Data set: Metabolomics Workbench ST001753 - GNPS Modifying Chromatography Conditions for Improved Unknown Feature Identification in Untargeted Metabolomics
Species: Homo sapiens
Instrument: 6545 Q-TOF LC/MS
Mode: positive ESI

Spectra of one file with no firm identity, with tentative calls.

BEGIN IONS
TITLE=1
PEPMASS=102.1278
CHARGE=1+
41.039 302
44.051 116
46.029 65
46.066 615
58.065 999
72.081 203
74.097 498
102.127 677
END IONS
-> Likely Triethylamine, CCN(CC)CC (C6H15N, [M+H]+). Likely class: Organonitrogen compounds.
Peak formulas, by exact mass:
102.127 C6H16N+ (precursor)
74.097 C4H12N+ (loss of C2H4)
72.081 C4H10N+ (loss of C2H6)
58.065 C3H8N+ (loss of C3H8)
46.066 C2H8N+ (loss of C4H8)
41.039 C3H5+ (loss of C3H11N)
Candidates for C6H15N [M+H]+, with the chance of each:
Triethylamine, CCN(CC)CC 0.80
not listed 0.20

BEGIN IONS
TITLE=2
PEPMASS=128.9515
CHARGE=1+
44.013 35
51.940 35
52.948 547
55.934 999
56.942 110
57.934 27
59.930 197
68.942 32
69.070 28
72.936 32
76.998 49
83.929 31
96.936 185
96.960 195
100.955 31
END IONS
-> Reads as inorganic or metal-containing ion.

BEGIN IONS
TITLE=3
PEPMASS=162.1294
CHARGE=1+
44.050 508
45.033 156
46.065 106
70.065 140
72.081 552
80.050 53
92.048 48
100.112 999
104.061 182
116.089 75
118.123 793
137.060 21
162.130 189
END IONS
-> By mass alone: 100.112 C6H14N+, 80.050 C5H6N+, 72.081 C4H10N+, 70.065 C4H8N+, 46.065 C2H8N+, 44.050 C2H6N+. Formula: undetermined. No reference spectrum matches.

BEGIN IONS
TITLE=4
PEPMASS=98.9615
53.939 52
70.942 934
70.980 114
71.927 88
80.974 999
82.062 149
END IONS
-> Reads as inorganic or metal-containing ion.

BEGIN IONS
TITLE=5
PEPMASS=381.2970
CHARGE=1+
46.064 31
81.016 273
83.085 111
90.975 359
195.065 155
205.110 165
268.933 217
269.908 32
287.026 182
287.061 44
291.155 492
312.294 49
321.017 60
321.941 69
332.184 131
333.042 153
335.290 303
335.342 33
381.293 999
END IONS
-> Neutral losses: CH2O2 to 335.290. By mass alone: 83.085 C6H11+. Formula: undetermined. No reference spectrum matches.

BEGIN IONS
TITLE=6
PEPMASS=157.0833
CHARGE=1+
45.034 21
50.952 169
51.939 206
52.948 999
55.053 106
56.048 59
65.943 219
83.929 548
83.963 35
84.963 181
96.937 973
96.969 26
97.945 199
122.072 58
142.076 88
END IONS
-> Reads as inorganic or metal-containing ion.

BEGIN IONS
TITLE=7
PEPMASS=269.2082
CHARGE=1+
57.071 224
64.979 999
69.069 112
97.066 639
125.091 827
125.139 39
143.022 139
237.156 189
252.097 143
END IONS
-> By mass alone: 69.069 C5H9+, 57.071 C4H9+. Formula: undetermined. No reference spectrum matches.

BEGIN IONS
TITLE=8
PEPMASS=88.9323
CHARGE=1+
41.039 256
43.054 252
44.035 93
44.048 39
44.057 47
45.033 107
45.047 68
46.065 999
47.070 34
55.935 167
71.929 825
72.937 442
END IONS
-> Reads as iron adduct ion (FeHO2+).
